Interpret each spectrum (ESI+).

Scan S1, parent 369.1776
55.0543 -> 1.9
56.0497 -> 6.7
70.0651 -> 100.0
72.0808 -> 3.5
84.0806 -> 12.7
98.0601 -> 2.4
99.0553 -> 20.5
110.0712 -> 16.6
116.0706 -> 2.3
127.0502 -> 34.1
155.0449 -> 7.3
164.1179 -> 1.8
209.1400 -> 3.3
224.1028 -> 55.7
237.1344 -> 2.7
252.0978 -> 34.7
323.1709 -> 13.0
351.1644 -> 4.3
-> C16H25N4O6+; most likely C16H24N4O6 as [M+H]+. No structure assigned. Estimated probability 0.89. Elutes at 2.7 min.
Fragment ions: 56.0497 C3H6N+; 70.0651 C4H8N+; 84.0806 C5H10N+; 99.0553 C4H7N2O+; 110.0712 C5H8N3+; 127.0502 C5H7N2O2+; 155.0449 C6H7N2O3+; 224.1028 C10H14N3O3+ (C6H11NO3 lost); 252.0978 C11H14N3O4+ (C5H11NO2 lost); 323.1709 C15H23N4O4+ (CH2O2 lost)

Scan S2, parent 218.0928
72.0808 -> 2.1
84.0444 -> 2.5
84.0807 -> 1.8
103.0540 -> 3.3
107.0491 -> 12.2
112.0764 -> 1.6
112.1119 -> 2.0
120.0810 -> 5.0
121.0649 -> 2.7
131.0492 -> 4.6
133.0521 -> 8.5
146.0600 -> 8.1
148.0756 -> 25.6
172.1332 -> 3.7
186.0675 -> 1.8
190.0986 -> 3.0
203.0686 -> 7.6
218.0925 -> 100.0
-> [M+H]+ of C11H11N3O2; best candidate, uncertain: CN1C(=N)NC(=O)C1=Cc1ccc(O)cc1. Likely class: Carboxylic acids and derivatives. Estimated probability 0.64. Elutes at 2.9 min.
Ranked candidates for C11H11N3O2 [M+H]+: CN1C(=N)NC(=O)C1=Cc1ccc(O)cc1, p=0.64; not listed, p=0.36
Fragment ions: 84.0444 C4H6NO+ (C7H6N2O lost); 103.0540 C8H7+ (C3H5N3O2 lost); 107.0491 C7H7O+ (C4H5N3O lost); 120.0810 C8H10N+ (C3H2N2O2 lost); 121.0649 C8H9O+ (C3H3N3O lost); 131.0492 C9H7O+ (C2H5N3O lost); 133.0521 C8H7NO+•; 146.0600 C9H8NO+ (C2H4N2O lost); 148.0756 C9H10NO+ (C2H2N2O lost); 203.0686 C10H9N3O2+•; 218.0925 C11H12N3O2+ precursor

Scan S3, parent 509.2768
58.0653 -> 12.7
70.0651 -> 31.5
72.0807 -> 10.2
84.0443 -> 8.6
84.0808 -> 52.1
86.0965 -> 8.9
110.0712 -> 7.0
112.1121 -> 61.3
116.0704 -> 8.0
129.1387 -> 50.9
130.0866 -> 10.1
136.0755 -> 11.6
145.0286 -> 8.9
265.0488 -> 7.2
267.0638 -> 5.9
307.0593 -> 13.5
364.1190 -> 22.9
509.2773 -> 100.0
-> Tentative composition C28H37N4O5+. Estimated probability 0.69. Elutes at 2.9 min.
Fragment ions: 58.0653 C3H8N+; 70.0651 C4H8N+; 72.0807 C4H10N+; 84.0443 C4H6NO+; 84.0808 C5H10N+; 86.0965 C5H12N+; 110.0712 C5H8N3+; 112.1121 C7H14N+; 116.0704 C5H10NO2+; 129.1387 C7H17N2+; 130.0866 C6H12NO2+; 136.0755 C8H10NO+; 145.0286 C9H5O2+; 265.0488 C16H9O4+; 307.0593 C18H11O5+; 364.1190 C21H18NO5+ (C7H19N3 lost); 509.2773 C28H37N4O5+ precursor

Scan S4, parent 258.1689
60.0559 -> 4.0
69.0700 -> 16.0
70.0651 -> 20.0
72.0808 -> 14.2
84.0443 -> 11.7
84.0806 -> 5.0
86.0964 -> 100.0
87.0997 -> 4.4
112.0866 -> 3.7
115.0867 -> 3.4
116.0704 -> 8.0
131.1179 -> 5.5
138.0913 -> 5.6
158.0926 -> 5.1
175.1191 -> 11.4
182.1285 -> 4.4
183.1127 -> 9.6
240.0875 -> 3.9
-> Tentative composition C13H24NO4+. This spectrum alone may not be enough to confirm it. Estimated probability 0.67. Elutes at 2.8 min.
Ranked candidates for C13H23NO4 [M+H]+: 4-oxo-4-(2,2,6,6-tetramethylpiperidin-4-yl)oxybutanoic acid, CC1(C)CC(OC(=O)CCC(=O)O)CC(C)(C)N1, p=0.26; not listed, p=0.74
Fragment ions: 69.0700 C5H9+ (C8H15NO4 lost); 70.0651 C4H8N+ (C9H16O4 lost); 72.0808 C4H10N+ (C9H14O4 lost); 84.0443 C4H6NO+ (C9H18O3 lost); 84.0806 C5H10N+ (C8H14O4 lost); 86.0964 C5H12N+ (C8H12O4 lost); 116.0704 C5H10NO2+ (C8H14O2 lost); 138.0913 C8H12NO+ (C5H12O3 lost)

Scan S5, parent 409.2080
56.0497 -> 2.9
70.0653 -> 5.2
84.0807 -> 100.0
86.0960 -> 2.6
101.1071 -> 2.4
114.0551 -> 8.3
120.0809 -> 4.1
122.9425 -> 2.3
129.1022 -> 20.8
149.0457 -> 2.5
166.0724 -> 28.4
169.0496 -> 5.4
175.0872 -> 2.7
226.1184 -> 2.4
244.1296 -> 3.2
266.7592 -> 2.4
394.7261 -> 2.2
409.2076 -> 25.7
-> C19H29N4O6+; most likely C19H28N4O6 as [M+H]+. No structure assigned. This scan alone may not settle the call. Estimated probability 0.93. Elutes at 2.6 min.
Ranked candidates for C19H28N4O6 [M+H]+: Lys-Asp-Phe, NCCCCC(N)C(=O)NC(CC(=O)O)C(=O)NC(Cc1ccccc1)C(=O)O, p=0.44; not listed, p=0.56
Fragment ions: 70.0653 C4H8N+; 84.0807 C5H10N+; 114.0551 C5H8NO2+; 120.0809 C8H10N+; 129.1022 C6H13N2O+; 169.0496 C8H9O4+; 409.2076 C19H29N4O6+ precursor

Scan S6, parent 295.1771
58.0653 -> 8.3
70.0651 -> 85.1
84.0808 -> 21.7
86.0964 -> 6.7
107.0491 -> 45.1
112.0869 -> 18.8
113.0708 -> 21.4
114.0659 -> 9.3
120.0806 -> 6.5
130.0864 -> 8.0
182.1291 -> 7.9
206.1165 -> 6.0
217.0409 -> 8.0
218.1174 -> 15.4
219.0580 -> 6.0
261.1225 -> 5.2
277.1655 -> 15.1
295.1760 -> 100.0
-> Losses from the precursor: H2O to 277.1655. Candidate ion formulas, none certain: C14H23N4O3+ (score 0.72, explains 83%). Top candidate: [M+H]+ of C14H22N4O3. If C14H23N4O3+: fragments: 277.1655 C14H21N4O2+, 218.1174 C13H16NO2+, 182.1291 C9H16N3O+, 130.0864 C6H12NO2+, 120.0806 C8H10N+, 114.0659 C4H8N3O+, 113.0708 C5H9N2O+, 112.0869 C5H10N3+, 107.0491 C7H7O+, 86.0964 C5H12N+, 84.0808 C5H10N+, 70.0651 C4H8N+, 58.0653 C3H8N+. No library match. Elutes at 2.3 min.

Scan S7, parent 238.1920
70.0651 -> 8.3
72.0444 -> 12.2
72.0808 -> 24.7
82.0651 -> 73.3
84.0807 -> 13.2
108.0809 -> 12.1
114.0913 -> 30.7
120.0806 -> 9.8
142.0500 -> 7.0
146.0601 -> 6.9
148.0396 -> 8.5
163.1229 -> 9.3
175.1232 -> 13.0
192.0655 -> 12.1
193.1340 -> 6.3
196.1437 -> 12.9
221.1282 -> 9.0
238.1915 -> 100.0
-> Tentative composition C13H24N3O+. Estimated probability 0.54. Elutes at 3.0 min.
Ranked candidates for C13H23N3O [M+H]+: CC(=O)NCCCCNCCCn1cccc1 (in silico), p=0.13; not listed, p=0.87
Fragment ions: 70.0651 C4H8N+ (C9H16N2O lost); 72.0444 C3H6NO+ (C10H18N2 lost); 72.0808 C4H10N+ (C9H14N2O lost); 82.0651 C5H8N+ (C8H16N2O lost); 84.0807 C5H10N+ (C8H14N2O lost); 108.0809 C7H10N+ (C6H14N2O lost); 114.0913 C6H12NO+ (C7H12N2 lost); 120.0806 C8H10N+ (C5H14N2O lost); 163.1229 C10H15N2+ (C3H9NO lost); 175.1232 C11H15N2+ (C2H9NO lost); 193.1340 C11H17N2O+ (C2H7N lost); 196.1437 C10H18N3O+ (C3H6 lost); 238.1915 C13H24N3O+ precursor

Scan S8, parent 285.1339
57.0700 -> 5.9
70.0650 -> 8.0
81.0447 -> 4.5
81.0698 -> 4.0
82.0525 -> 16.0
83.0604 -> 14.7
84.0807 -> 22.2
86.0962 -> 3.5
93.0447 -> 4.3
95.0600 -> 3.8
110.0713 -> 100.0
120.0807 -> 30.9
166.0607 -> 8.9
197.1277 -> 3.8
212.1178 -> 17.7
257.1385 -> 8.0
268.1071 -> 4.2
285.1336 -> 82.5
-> Tentatively CYCLO(-HIS-PHE), O=C1NC(Cc2cnc[nH]2)C(=O)NC1Cc1ccccc1 or a related isomer (C15H16N4O2, [M+H]+). Estimated probability 0.64. Elutes at 2.8 min.
Ranked candidates: CYCLO(-HIS-PHE), O=C1NC(Cc2cnc[nH]2)C(=O)NC1Cc1ccccc1 as [M+H]+, p=0.64; Phe-his, NC(Cc1ccccc1)C(=O)NC(Cc1cnc[nH]1)C(=O)O as [M+H-H2O]+, p=0.05; not listed, p=0.31
Fragment ions: 57.0700 C4H9+; 70.0650 C4H8N+; 81.0447 C4H5N2+; 81.0698 C6H9+; 83.0604 C4H7N2+; 84.0807 C5H10N+; 93.0447 C5H5N2+ (C10H12N2O2 lost); 110.0713 C5H8N3+ (C10H9NO2 lost); 120.0807 C8H10N+ (C7H7N3O2 lost); 166.0607 C7H8N3O2+ (C8H9N lost); 212.1178 C13H14N3+ (C2H3NO2 lost); 257.1385 C14H17N4O+ (CO lost); 268.1071 C15H14N3O2+ (NH3 lost); 285.1336 C15H17N4O2+ precursor

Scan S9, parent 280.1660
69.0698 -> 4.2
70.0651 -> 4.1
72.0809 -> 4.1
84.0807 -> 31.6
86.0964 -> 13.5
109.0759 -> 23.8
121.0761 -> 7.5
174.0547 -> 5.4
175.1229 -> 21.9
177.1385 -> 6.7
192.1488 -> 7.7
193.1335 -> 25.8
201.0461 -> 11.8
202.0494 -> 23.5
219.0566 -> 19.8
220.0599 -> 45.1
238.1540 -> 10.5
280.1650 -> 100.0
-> Small ions: 121.0761 C7H9N2+, 109.0759 C6H9N2+, 86.0964 C5H12N+, 84.0807 C5H10N+, 72.0809 C4H10N+, 70.0651 C4H8N+, 69.0698 C5H9+. Often a marker: 86.0964 (leucine or isoleucine immonium), 84.0807 (lysine or pipecolate immonium); isomers are possible. No confident formula. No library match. Elutes at 3.0 min.

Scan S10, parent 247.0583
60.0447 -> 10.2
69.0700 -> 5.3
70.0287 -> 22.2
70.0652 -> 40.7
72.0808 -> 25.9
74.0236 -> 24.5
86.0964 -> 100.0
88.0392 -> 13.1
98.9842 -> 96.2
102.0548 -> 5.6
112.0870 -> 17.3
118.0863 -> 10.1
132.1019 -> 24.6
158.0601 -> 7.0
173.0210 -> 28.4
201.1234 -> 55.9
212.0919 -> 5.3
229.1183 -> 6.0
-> Small ions: 118.0863 C5H12NO2+, 112.0870 C5H10N3+, 102.0548 C4H8NO2+, 88.0392 C3H6NO2+, 86.0964 C5H12N+, 74.0236 C2H4NO2+, 72.0808 C4H10N+, 70.0652 C4H8N+, 70.0287 C3H4NO+, 69.0700 C5H9+, 60.0447 C2H6NO+. Often a marker: 86.0964 (leucine or isoleucine immonium), 70.0652 (proline immonium); isomers are possible. No confident formula. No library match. Elutes at 2.7 min.

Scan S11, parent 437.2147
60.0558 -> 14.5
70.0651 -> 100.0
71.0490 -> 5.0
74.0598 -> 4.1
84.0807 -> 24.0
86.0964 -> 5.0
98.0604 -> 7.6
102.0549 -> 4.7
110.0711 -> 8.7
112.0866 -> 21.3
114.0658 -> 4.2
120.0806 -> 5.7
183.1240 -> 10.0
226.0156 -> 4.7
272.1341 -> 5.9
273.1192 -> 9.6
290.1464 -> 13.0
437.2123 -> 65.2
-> Tentatively Arg-Asp-Phe, NC(N)=NCCCC(N)C(=O)NC(CC(=O)O)C(=O)NC(Cc1ccccc1)C(=O)O or a related isomer (C19H28N6O6, [M+H]+). Likely class: Polypeptides. Estimated probability 0.52. Elutes at 2.8 min.
Ranked candidates for C19H28N6O6 [M+H]+: Arg-Asp-Phe, NC(N)=NCCCC(N)C(=O)NC(CC(=O)O)C(=O)NC(Cc1ccccc1)C(=O)O, p=0.28; not listed, p=0.72
Fragment ions: 70.0651 C4H8N+; 71.0490 C4H7O+; 74.0598 C3H8NO+; 84.0807 C5H10N+; 86.0964 C5H12N+; 98.0604 C5H8NO+; 102.0549 C4H8NO2+; 110.0711 C5H8N3+; 112.0866 C5H10N3+; 114.0658 C4H8N3O+; 120.0806 C8H10N+; 183.1240 C8H15N4O+; 272.1341 C10H18N5O4+ (C9H11NO2 lost); 273.1192 C10H17N4O5+ (C9H12N2O lost); 290.1464 C10H20N5O5+ (C9H9NO lost); 437.2123 C19H29N6O6+ precursor

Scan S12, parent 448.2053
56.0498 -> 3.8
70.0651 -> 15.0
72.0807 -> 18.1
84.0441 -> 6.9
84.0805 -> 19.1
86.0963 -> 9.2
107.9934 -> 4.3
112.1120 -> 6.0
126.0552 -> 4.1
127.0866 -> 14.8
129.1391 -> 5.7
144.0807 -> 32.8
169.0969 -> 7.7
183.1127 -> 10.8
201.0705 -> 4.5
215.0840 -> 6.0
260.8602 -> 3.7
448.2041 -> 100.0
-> Small ions: 144.0807 C10H10N+, 129.1391 C7H17N2+, 127.0866 C6H11N2O+, 126.0552 C6H8NO2+, 112.1120 C7H14N+, 86.0963 C5H12N+, 84.0805 C5H10N+, 84.0441 C4H6NO+, 72.0807 C4H10N+, 70.0651 C4H8N+, 56.0498 C3H6N+. Often a marker: 86.0963 (leucine or isoleucine immonium), 84.0805 (lysine or pipecolate immonium), 84.0441 (glutamate or glutamine fragment); isomers are possible. Candidate ion formulas, none certain: C26H30N3O2S+ (score 0.47, explains 92%). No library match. Elutes at 2.5 min.

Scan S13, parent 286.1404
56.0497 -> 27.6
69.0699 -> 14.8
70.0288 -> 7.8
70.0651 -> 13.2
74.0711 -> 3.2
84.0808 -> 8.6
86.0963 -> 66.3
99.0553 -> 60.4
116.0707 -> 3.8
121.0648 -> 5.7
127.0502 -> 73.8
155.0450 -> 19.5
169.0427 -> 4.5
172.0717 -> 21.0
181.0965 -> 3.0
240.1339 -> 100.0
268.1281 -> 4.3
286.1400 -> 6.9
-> Tentative composition C12H20N3O5+. Estimated probability 0.78. Elutes at 3.0 min.
Fragment ions: 56.0497 C3H6N+; 69.0699 C5H9+; 70.0288 C3H4NO+; 70.0651 C4H8N+; 84.0808 C5H10N+; 86.0963 C5H12N+; 99.0553 C4H7N2O+ (C8H13NO4 lost); 121.0648 C8H9O+ (C4H11N3O4 lost); 127.0502 C5H7N2O2+ (C7H13NO3 lost); 155.0450 C6H7N2O3+ (C6H13NO2 lost); 172.0717 C6H10N3O3+ (C6H10O2 lost); 240.1339 C11H18N3O3+ (CH2O2 lost); 268.1281 C12H18N3O4+ (H2O lost); 286.1400 C12H20N3O5+ precursor

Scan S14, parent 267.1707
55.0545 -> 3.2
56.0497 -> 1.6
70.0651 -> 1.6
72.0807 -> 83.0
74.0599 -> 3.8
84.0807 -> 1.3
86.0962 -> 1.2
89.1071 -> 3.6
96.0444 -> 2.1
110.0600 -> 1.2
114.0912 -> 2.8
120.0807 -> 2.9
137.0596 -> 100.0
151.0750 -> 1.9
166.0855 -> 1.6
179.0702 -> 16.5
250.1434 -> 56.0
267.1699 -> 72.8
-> [M+H]+ of C14H22N2O3, probably COc1cc(CCC(=O)NCCCCN)ccc1O. Likely class: Phenols. Estimated probability 0.77. Elutes at 2.9 min.
Ranked candidates for C14H22N2O3 [M+H]+: COc1cc(CCC(=O)NCCCCN)ccc1O, p=0.77; not listed, p=0.23
Fragment ions: 72.0807 C4H10N+ (*CCCCN); 137.0596 C8H9O2+ (*Cc1ccc(O)c(OC)c1); 179.0702 C10H11O3+ (*C(=O)CCc1ccc(O)c(OC)c1); 250.1434 C14H20NO3+ (NH3 lost); 267.1699 C14H23N2O3+ precursor

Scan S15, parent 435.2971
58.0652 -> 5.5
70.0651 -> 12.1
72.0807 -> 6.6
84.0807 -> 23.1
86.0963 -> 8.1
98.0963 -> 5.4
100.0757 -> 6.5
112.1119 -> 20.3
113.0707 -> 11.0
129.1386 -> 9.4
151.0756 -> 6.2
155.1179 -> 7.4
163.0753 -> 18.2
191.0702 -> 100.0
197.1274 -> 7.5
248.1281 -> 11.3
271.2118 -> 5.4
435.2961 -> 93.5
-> Small ions: 155.1179 C8H15N2O+, 151.0756 C9H11O2+, 129.1386 C7H17N2+, 113.0707 C5H9N2O+, 112.1119 C7H14N+, 100.0757 C5H10NO+, 98.0963 C6H12N+, 86.0963 C5H12N+, 84.0807 C5H10N+, 72.0807 C4H10N+, 70.0651 C4H8N+, 58.0652 C3H8N+. Often a marker: 84.0807 (lysine or pipecolate immonium); isomers are possible. Candidate ion formulas, none certain: C23H39N4O4+ (score 0.49, explains 96%). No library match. Elutes at 3.0 min.

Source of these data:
Sample origin: Mus musculus
Mass spectrometer: Q Exactive
Method: Q Exactive
Material: feces
Strain: C57BL/6J
Dataset: Hyperglycemic Gut Antibiotic Resilience
Tags: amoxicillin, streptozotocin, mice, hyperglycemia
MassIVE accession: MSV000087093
